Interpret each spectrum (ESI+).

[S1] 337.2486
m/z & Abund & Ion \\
80.948 & 7 &  \\
81.070 & 7 & C6H9+ \\
84.081 & 6 & C5H10N+ tetrahydropyridinium (piperidine type) \\
123.117 & 53 & C9H15+ \\
163.074 & 4 &  \\
198.112 & 17 & C10H16NO3+ (*NC(=O)C12CCC(C)(C(=O)O1)C2(C)C) \\
249.147 & 6 &  \\
264.159 & 35 & C15H22NO3+ (loss of C4H11N) \\
279.157 & 10 &  \\
337.248 & 100 & C19H33N2O3+ (precursor) \\
Which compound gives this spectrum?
Likely CC1(C)CC(NC(=O)C23CCC(C)(C(=O)O2)C3(C)C)CC(C)(C)N1 (C19H32N2O3, [M+H]+). It comes off at 326 s.
Candidates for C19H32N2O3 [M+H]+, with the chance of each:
  CC1(C)CC(NC(=O)C23CCC(C)(C(=O)O2)C3(C)C)CC(C)(C)N1: 70%
  something else: 30%

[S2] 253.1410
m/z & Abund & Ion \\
123.081 & 4 & C8H11O+ (loss of C4H11NaO3) \\
141.055 & 5 & C7H9O3+ (loss of C5H13NaO) \\
151.073 & 4 & C7H12NaO2+ (loss of C5H10O2) \\
175.112 & 6 & C12H15O+ (loss of H7NaO3) \\
193.122 & 4 & C12H17O2+ (loss of H5NaO2) \\
195.100 & 10 & C9H16NaO3+ (loss of C3H6O) \\
197.117 & 10 & C11H17O3+ (loss of CH5NaO) \\
217.123 & 5 &  \\
235.132 & 12 & C12H20NaO3+ (loss of H2O) \\
253.141 & 100 & C12H22NaO4+ (precursor) \\
Which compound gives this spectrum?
C12H22NaO4+; most likely C12H22O4 as [M+Na]+. No structure assigned. It comes off at 319 s.
Candidates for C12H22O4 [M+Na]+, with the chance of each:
  Dodecanedioic acid, O=C(O)CCCCCCCCCCC(=O)O: 18%
  something else: 82%

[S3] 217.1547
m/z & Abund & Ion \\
85.040 & 61 & C3H5N2O+ (loss of C7H16O2) \\
87.056 & 25 & C3H7N2O+ (loss of C7H14O2) \\
111.044 & 18 & C6H7O2+ (loss of C4H14N2O) \\
114.128 & 24 & C7H16N+ (loss of C3H5NO3) \\
142.123 & 50 & C8H16NO+ (loss of C2H5NO2) \\
155.070 & 25 &  \\
156.138 & 19 & C9H18NO+ (loss of CH3NO2) \\
157.122 & 19 & C9H17O2+ (loss of CH4N2O) \\
173.081 & 23 &  \\
217.155 & 100 & C10H21N2O3+ (precursor) \\
What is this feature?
C10H21N2O3+; most likely C10H20N2O3 as [M+H]+. No structure assigned. A better scan would help confirm this. It comes off at 288 s.

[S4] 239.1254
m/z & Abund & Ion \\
89.060 & 3 & C4H9O2+ (loss of C7H11NaO2) \\
109.065 & 2 & C7H9O+ (loss of C4H11NaO3) \\
111.081 & 2 & C7H11O+ (loss of C4H9NaO3) \\
123.081 & 3 & C8H11O+ (loss of C3H9NaO3) \\
133.086 & 1 & C6H13O3+ (loss of C5H7NaO) \\
139.073 & 13 & C6H12NaO2+ (loss of C5H8O2) \\
181.085 & 2 & C8H14NaO3+ (loss of C3H6O) \\
207.099 & 7 & C10H16NaO3+ (loss of CH4O) \\
221.115 & 2 & C11H18NaO3+ (loss of H2O) \\
239.125 & 100 & C11H20NaO4+ (precursor) \\
Annotation?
Best ion formula, uncertain: C11H20NaO4+. It comes off at 248 s.

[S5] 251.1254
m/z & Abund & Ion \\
123.081 & 4 & C8H11O+ (loss of C4H9NaO3) \\
159.117 & 3 & C12H15+ (loss of H5NaO4) \\
163.110 & 22 & C9H16NaO+ (loss of C3H4O3) \\
189.126 & 4 & C11H18NaO+ (loss of CH2O3) \\
193.085 & 5 & C9H14NaO3+ (loss of C3H6O) \\
193.123 & 3 & C12H17O2+ (loss of H3NaO2) \\
205.121 & 9 & C11H18NaO2+ (loss of CH2O2) \\
233.115 & 12 & C12H18NaO3+ (loss of H2O) \\
233.153 & 3 &  \\
251.126 & 100 & C12H20NaO4+ (precursor) \\
Identity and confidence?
C12H20NaO4+; most likely C12H20O4 as [M+Na]+. No structure assigned. It comes off at 320 s.

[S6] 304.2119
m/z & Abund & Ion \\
97.102 & 8 & C7H13+ \\
99.045 & 8 & C5H7O2+ \\
111.118 & 21 & C8H15+ (loss of C7H15NO5) \\
113.060 & 9 & C6H9O2+ (loss of C9H21NO3) \\
127.076 & 9 & C7H11O2+ (loss of C8H19NO3) \\
215.128 & 100 & C11H19O4+ (loss of C4H11NO) \\
223.134 & 15 & C13H19O3+ (loss of C2H11NO2) \\
241.144 & 12 & C13H21O4+ (loss of C2H9NO) \\
251.129 & 9 &  \\
304.212 & 51 & C15H30NO5+ (precursor) \\
What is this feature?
Best ion formula, uncertain: C15H30NO5+. It comes off at 260 s.

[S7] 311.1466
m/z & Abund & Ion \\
89.060 & 5 & C4H9O2+ \\
99.081 & 5 & C6H11O+ \\
121.063 & 26 & C6H10NaO+ (loss of C8H14O5) \\
123.042 & 8 & C5H8NaO2+ (loss of C9H16O4) \\
164.081 & 9 &  \\
181.084 & 8 & C8H14NaO3+ (loss of C6H10O3) \\
223.094 & 5 & C10H16NaO4+ (loss of C4H8O2) \\
237.111 & 6 & C11H18NaO4+ (loss of C3H6O2) \\
251.126 & 7 & C12H20NaO4+ (loss of C2H4O2) \\
311.148 & 100 & C14H24NaO6+ (precursor) \\
What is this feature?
Best ion formula, uncertain: C14H24NaO6+. It comes off at 249 s.

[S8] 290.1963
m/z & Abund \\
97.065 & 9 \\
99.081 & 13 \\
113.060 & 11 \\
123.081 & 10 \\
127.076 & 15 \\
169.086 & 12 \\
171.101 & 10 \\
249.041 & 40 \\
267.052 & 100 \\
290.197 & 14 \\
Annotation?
Best ion formula, uncertain: C14H28NO5+. The call may need more than this one scan. Much of the strong signal is not assigned to this ion. It comes off at 322 s.

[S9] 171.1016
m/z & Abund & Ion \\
83.086 & 27 & C6H11+ (loss of C3H4O3) \\
88.953 & 43 &  \\
93.070 & 28 & C7H9+ (loss of C2H6O3) \\
97.008 & 10 &  \\
107.086 & 30 & C8H11+ (loss of CH2O2 + H2O) \\
111.081 & 100 & C7H11O+ (loss of C2H4O2) \\
125.096 & 82 & C8H13O+ (loss of CH2O2) \\
130.008 & 10 &  \\
148.019 & 23 &  \\
153.091 & 25 & C9H13O2+ (loss of H2O) \\
Which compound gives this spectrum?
C9H15O3+; most likely C9H14O3 as [M+H]+. No structure assigned. It comes off at 261 s.

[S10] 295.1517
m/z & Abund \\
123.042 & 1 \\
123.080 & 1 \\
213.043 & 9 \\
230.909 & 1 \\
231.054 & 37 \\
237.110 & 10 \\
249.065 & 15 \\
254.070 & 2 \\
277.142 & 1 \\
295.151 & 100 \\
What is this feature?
Best ion formula, uncertain: C14H24NaO5+. Another ion of the same compound would help confirm this. It comes off at 266 s.

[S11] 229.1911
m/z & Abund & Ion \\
83.086 & 2 &  \\
86.061 & 5 & C4H8NO+ (*CNC(=O)CC) \\
100.113 & 88 & C6H14N+ (loss of C6H11NO2) \\
117.139 & 5 & C6H17N2+ (loss of C6H8O2) \\
123.081 & 2 &  \\
156.138 & 54 & C9H18NO+ (*CCCCCCNC(=O)CC) \\
173.165 & 100 & C9H21N2O+ (*NCCCCCCNC(=O)CC) \\
211.180 & 6 & C12H23N2O+ (loss of H2O) \\
229.191 & 44 & C12H25N2O2+ (precursor) \\
What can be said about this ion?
Likely N-[6-(propanoylamino)hexyl]propanamide, CCC(=O)NCCCCCCNC(=O)CC (C12H24N2O2, [M+H]+). Class: Carboxylic acids and derivatives. It comes off at 253 s.
Candidates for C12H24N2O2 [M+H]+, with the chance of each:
  N-[6-(propanoylamino)hexyl]propanamide, CCC(=O)NCCCCCCNC(=O)CC: 74%
  something else: 26%

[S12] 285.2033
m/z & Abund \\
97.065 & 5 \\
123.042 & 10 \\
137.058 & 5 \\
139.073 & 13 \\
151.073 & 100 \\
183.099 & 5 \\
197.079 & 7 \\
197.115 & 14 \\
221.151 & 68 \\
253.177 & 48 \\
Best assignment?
Precursor loses CH4O to 253.177. It comes off at 276 s.

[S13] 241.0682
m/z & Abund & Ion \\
99.044 & 19 & C5H7O2+ (loss of C4H7NaO4) \\
121.101 & 26 &  \\
123.081 & 28 & C8H11O+ (loss of CH3NaO5) \\
159.065 & 21 & C7H11O4+ (loss of C2H3NaO2) \\
163.112 & 19 &  \\
181.047 & 100 & C7H10NaO4+ (loss of C2H4O2) \\
183.102 & 21 &  \\
205.123 & 23 &  \\
223.133 & 29 &  \\
241.068 & 78 & C9H14NaO6+ (precursor) \\
What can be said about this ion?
Best ion formula, uncertain: C9H14NaO6+. It comes off at 298 s.
Candidates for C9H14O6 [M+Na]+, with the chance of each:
  triacetin, CC(=O)OCC(COC(C)=O)OC(C)=O: 25%
  3-acetyloxy-2-(acetyloxymethyl)-2-methylpropanoic acid, CC(=O)OCC(C)(COC(C)=O)C(=O)O: 11%
  dimethyl 3-acetyloxypentanedioate, COC(=O)CC(CC(=O)OC)OC(C)=O: 6%
  something else: 58%

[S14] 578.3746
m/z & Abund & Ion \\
87.045 & 17 & C4H7O2+ \\
89.060 & 93 & C4H9O2+ \\
103.076 & 100 & C5H11O2+ (*CCOCCOC) \\
107.071 & 4 &  \\
117.091 & 6 & C6H13O2+ \\
131.070 & 3 &  \\
133.086 & 65 & C6H13O3+ \\
147.102 & 36 & C7H15O3+ (*CCOCCOCCOC) \\
177.112 & 24 & C8H17O4+ \\
561.346 & 9 &  \\
Which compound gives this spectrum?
Likely COCCOCCOCCOCCOCCOCCOCCOCCOCCOCCOCCOCCO (C25H52O13, [M+NH4]+). It comes off at 300 s.
Candidates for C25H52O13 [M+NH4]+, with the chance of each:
  COCCOCCOCCOCCOCCOCCOCCOCCOCCOCCOCCOCCO: 70%
  something else: 30%

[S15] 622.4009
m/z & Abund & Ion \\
87.045 & 16 & C4H7O2+ \\
89.060 & 100 & C4H9O2+ \\
103.076 & 99 & C5H11O2+ \\
117.091 & 6 & C6H13O2+ \\
131.070 & 4 &  \\
133.086 & 78 & C6H13O3+ \\
147.102 & 39 & C7H15O3+ \\
177.112 & 19 & C8H17O4+ \\
605.371 & 8 &  \\
622.398 & 6 & C27H60NO14+ (precursor) \\
Annotation?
Tentatively COCCOCCOCCOCCOCCOCCOCCOCCOCCOCCOCCOCCOCCO (C27H56O14, [M+NH4]+). Class: Organooxygen compounds. It comes off at 308 s.
Candidates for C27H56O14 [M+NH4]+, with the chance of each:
  COCCOCCOCCOCCOCCOCCOCCOCCOCCOCCOCCOCCOCCO: 64%
  something else: 36%

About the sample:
Species: Pseudo-nitzschia cuspidata
Mass spectrometer: Q Exactive
Extract: 20% methanol
Material: cell extract
Method: Q Exactive, positive mode, top5 DDA
Title: Pseudonitzschia Cell Extracts 191228
